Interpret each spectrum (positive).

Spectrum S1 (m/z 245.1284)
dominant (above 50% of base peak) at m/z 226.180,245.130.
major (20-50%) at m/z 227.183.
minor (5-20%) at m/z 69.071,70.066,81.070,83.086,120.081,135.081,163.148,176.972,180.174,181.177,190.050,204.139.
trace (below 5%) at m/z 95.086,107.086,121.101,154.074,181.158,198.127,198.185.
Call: Composition C14H17N2O2+; not identified further. Observed at 9.6 min.

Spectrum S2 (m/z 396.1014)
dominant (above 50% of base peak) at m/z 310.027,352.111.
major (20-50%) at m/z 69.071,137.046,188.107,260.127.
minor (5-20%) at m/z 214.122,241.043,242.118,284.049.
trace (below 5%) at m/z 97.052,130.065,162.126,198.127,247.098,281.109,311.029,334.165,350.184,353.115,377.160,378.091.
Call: Formula candidates: C20H18N3O4S+ 0.75. The first would be C20H17N3O4S as [M+H]+. If C20H18N3O4S+: main product ions: 352.111 C19H18N3O2S+, 310.027 C15H8N3O3S+, 284.049 C14H10N3O2S+, 247.098 C14H15O4+, 241.043 C13H9N2OS+, 188.107 C12H14NO+, 130.065 C9H8N+, 69.071 C5H9+. Neutral losses: CO2 to 352.111. Observed at 9.6 min.

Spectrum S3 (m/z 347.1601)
dominant (above 50% of base peak) at m/z 162.128 [C11H16N+],214.122 [C14H16NO+],242.117 [C15H16NO2+],268.263.
major (20-50%) at m/z 88.040 [C3H6NO2+],158.045 [C6H8NO4+],260.127 [C15H18NO3+ loss of C3H5NO2],263.103 [C13H15N2O4+ loss of C5H8O],286.273,328.284.
minor (5-20%) at m/z 69.071 [C5H9+],130.050 [C5H8NO3+],170.154,188.107 [C12H14NO+],204.065 [C11H10NO3+],216.101 [C13H14NO2+],243.121,269.268,270.112 [C16H16NO3+ loss of C2H7NO2],301.122,302.081,329.288.
Call: Ion formula probably C18H23N2O5+. Observed at 9.6 min.

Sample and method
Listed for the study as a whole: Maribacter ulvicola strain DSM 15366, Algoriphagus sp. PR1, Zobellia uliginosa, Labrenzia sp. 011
Preparation in this study: Cultures in marine broth; SPE extraction eluted with 20, 50 and 100% methanol; analysed by high-resolution ESI LC-MS/MS.
Extract: SPE with methanol steps (20, 50, 100%)
Medium: marine broth
Project: SPE extracts of four marine bacteria cultured in marine broth
